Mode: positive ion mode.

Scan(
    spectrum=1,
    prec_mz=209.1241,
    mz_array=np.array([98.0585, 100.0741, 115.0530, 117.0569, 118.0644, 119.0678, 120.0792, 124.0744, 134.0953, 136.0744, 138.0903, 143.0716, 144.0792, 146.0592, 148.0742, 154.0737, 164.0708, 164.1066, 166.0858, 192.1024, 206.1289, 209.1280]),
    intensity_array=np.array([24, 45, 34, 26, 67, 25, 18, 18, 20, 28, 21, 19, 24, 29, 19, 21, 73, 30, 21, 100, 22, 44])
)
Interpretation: Fragment formulas: 192.1024 C11H14NO2+, 164.0708 C9H10NO2+, 118.0644 C8H8N+, 100.0741 C5H10NO+. Ion formula probably C11H17N2O2+. Estimated probability 0.69. Retention time: 1.7 min.

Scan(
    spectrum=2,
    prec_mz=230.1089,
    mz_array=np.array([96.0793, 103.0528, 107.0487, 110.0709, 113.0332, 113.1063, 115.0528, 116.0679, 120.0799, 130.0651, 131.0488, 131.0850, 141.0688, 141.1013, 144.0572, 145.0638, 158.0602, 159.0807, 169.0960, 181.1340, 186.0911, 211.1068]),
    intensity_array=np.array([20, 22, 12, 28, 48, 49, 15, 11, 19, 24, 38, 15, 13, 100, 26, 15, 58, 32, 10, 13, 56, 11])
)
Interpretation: Ion formula probably C4H16N5O6+. May be an in-source fragment. Some main peaks are unassigned, so the spectrum may be mixed. Retention time: 1.9 min.

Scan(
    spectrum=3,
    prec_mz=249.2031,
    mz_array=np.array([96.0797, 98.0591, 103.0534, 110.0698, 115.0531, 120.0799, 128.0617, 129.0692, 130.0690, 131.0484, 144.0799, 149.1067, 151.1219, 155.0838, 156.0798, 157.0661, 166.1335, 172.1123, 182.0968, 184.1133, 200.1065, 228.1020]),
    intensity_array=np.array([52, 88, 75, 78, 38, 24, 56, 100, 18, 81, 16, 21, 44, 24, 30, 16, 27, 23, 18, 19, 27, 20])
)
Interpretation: No annotation. Retention time: 2.2 min.

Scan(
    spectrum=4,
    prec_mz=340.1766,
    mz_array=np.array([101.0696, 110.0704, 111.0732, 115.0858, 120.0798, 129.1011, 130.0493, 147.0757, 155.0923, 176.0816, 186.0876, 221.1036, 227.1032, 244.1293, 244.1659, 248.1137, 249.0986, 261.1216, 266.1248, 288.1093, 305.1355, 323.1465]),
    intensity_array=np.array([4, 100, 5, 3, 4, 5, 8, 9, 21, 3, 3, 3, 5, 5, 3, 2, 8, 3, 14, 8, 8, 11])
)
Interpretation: No annotation. Retention time: 2.3 min.

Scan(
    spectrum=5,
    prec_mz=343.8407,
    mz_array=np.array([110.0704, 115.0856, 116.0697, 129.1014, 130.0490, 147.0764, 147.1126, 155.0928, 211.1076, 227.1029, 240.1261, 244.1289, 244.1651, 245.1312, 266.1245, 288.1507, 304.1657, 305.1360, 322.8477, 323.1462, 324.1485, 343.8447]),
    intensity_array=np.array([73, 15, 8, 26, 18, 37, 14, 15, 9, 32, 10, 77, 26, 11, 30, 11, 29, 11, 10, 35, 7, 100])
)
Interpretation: Fragments with one fitting formula: 116.0697 C5H10NO2+, 115.0856 C5H11N2O+. Retention time: 2.3 min.

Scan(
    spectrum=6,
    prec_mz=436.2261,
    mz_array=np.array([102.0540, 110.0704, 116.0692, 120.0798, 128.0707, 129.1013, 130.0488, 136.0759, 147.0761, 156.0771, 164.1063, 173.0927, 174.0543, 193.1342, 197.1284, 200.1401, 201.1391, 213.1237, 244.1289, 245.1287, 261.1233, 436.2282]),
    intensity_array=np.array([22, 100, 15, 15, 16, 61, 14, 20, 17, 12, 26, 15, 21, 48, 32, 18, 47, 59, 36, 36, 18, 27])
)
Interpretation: Fragments with one fitting formula: 116.0692 C5H10NO2+, 102.0540 C4H8NO2+. Retention time: 2.4 min.

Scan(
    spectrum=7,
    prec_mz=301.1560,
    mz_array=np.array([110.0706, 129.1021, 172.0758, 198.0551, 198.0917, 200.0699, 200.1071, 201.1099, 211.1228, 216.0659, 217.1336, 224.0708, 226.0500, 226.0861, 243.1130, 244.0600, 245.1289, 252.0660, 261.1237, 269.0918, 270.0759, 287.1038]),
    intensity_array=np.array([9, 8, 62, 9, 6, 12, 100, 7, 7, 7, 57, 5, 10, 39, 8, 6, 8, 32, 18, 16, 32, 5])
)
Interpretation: Ranked ion formulas (unconfirmed): C14H25N2O3S+, score 0.15. Retention time: 2.4 min.

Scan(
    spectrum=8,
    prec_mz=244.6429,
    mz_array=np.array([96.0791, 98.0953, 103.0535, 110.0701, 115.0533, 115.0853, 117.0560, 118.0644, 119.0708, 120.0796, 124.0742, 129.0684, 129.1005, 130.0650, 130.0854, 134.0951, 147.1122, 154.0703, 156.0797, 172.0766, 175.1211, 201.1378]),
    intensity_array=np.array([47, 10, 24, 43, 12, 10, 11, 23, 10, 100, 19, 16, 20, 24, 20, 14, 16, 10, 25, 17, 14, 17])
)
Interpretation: Unknown. Retention time: 2.5 min.

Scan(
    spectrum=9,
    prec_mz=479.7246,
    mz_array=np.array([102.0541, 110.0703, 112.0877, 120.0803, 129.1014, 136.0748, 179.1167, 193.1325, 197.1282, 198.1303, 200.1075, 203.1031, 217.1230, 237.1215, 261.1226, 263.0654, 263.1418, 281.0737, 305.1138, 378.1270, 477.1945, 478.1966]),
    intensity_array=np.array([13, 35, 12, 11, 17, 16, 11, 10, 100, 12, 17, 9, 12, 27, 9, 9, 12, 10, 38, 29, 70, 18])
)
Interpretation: Fragments with one fitting formula: 102.0541 C4H8NO2+. Retention time: 2.5 min.

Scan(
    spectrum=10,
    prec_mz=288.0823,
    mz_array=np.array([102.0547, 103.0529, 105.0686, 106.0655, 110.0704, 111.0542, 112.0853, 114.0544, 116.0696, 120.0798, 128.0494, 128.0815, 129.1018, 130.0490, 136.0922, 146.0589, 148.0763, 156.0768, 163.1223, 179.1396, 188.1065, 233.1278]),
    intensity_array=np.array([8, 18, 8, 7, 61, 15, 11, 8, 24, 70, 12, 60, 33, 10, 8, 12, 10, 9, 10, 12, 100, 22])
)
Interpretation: Fragments with one fitting formula: 116.0696 C5H10NO2+, 102.0547 C4H8NO2+. Retention time: 2.5 min.

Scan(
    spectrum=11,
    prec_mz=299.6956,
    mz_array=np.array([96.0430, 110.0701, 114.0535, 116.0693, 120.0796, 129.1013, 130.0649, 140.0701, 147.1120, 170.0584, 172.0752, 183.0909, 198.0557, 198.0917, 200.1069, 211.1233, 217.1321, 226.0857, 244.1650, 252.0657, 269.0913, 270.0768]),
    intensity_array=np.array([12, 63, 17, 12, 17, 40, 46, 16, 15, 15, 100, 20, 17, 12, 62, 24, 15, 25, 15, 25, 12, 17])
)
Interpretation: Unknown. Retention time: 2.6 min.

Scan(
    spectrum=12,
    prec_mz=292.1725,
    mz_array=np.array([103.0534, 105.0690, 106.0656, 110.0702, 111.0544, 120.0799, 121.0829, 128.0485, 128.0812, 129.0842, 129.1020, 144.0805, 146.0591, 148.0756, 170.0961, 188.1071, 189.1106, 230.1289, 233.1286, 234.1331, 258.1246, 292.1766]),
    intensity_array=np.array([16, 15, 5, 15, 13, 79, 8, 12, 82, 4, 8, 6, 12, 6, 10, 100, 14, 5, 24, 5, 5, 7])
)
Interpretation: Ranked ion formulas (unconfirmed): C13H26NO6+, score 0.50. Retention time: 2.6 min.

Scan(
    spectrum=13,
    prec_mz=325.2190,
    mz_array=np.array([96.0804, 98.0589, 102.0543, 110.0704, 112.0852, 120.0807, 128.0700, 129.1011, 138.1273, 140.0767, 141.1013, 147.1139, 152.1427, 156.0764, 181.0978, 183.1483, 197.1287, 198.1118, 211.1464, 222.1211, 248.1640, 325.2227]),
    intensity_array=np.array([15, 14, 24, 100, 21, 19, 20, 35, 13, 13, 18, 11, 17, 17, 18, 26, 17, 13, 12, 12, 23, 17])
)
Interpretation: Fragments with one fitting formula: 102.0543 C4H8NO2+. Retention time: 2.6 min.

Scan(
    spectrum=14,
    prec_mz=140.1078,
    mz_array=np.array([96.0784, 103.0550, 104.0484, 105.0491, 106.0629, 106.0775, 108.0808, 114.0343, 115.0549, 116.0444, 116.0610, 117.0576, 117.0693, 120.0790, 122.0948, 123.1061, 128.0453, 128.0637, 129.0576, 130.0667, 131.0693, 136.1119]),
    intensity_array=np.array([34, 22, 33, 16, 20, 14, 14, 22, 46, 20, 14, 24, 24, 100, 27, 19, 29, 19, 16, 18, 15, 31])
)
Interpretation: Neutral losses: CH4O to 108.0808. Fragments with one fitting formula: 108.0808 C7H10N+. Retention time: 2.6 min.

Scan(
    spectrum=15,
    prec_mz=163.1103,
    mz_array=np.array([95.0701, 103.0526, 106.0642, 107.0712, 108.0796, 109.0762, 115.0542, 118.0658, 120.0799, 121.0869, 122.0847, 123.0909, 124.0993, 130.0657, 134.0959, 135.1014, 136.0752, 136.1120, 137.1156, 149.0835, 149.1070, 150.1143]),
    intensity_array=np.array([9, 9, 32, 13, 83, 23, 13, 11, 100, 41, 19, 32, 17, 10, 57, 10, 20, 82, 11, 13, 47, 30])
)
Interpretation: Fragments with one fitting formula: 109.0762 C6H9N2+. Retention time: 2.7 min.

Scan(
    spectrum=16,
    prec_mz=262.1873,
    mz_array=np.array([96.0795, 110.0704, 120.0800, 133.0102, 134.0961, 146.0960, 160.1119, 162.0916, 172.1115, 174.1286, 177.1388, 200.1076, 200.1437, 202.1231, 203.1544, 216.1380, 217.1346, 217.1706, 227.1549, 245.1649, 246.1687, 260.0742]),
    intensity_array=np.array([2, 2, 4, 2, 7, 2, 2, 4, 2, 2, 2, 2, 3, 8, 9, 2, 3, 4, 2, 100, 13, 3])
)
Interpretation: Ranked ion formulas (unconfirmed): C15H24N3O+, score 0.54. If right, neutral C15H23N3O, [M+H]+. Retention time: 2.7 min.

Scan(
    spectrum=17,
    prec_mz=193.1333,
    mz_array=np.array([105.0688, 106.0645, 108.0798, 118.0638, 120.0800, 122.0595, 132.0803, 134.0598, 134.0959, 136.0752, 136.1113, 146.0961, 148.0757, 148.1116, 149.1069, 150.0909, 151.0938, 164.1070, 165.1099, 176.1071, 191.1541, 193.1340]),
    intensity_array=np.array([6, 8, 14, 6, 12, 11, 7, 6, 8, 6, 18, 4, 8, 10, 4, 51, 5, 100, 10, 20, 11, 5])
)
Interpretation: Neutral losses: NH3 to 176.1071, CH3NO to 148.1116. Fragment formulas: 176.1071 C11H14NO+, 164.1070 C10H14NO+, 150.0909 C9H12NO+, 136.1113 C9H14N+. Ion C11H17N2O+, likely [M+H]+ of C11H16N2O; structure open. Estimated probability 0.89. Retention time: 2.9 min.

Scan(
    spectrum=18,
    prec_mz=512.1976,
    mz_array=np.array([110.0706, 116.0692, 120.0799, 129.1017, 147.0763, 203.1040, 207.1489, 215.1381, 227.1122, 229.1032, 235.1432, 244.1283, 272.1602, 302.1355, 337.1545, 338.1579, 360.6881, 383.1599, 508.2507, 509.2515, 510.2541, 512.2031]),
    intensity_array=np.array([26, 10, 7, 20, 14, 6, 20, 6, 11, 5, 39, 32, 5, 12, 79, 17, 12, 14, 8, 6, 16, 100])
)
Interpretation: Neutral losses: C5H7NO3 to 383.1599. Fragments with one fitting formula: 116.0692 C5H10NO2+. Retention time: 2.9 min.

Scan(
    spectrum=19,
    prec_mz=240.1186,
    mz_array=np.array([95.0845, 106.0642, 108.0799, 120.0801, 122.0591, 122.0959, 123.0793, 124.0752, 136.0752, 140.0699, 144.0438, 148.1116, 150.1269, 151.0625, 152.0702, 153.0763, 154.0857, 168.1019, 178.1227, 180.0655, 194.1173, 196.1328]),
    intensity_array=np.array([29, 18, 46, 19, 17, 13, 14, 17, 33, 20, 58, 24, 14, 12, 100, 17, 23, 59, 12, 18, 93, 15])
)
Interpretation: Ranked ion formulas (unconfirmed): C12H18NO4+, score 0.27. Retention time: 3.0 min.

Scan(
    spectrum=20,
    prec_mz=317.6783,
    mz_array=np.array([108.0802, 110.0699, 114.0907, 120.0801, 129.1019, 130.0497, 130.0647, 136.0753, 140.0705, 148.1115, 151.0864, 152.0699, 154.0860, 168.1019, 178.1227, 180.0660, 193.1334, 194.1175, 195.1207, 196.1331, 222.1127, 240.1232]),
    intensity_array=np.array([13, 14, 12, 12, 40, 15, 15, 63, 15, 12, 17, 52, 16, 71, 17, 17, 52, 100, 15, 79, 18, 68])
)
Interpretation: No confident match or formula. Retention time: 3.2 min.

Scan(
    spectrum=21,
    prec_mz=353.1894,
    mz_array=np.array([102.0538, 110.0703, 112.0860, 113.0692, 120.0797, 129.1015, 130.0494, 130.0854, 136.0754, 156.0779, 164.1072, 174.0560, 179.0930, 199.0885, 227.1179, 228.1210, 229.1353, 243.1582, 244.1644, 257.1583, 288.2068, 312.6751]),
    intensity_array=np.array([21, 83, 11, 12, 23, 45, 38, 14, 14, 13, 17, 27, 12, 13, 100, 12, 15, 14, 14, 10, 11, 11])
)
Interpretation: Fragments with one fitting formula: 102.0538 C4H8NO2+. Retention time: 3.3 min.

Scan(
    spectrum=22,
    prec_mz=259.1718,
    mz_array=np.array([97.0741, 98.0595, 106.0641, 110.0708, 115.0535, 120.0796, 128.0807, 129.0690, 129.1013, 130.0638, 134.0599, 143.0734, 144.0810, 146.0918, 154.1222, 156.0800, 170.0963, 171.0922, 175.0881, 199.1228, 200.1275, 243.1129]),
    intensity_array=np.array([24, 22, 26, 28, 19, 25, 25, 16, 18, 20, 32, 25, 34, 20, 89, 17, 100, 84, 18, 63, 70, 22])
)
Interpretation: Ion C11H23N4O3+, likely [M+H]+ of C11H22N4O3; structure open. This scan alone may not settle the call. Estimated probability 0.78. Retention time: 3.3 min.
Candidates for C11H22N4O3 [M+H]+, with the chance of each: CC(C)CC(NC(=O)CCCN=C(N)N)C(=O)O (in silico) (0.14) | something else (0.86)

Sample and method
Organism or sample type: Photorhabdus or Xenorhabdus
Mass spectrometer: impact
Preparation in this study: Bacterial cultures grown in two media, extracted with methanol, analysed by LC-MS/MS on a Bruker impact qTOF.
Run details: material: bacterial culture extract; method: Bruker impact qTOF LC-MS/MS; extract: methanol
Study: PhotoXeno Thai screen
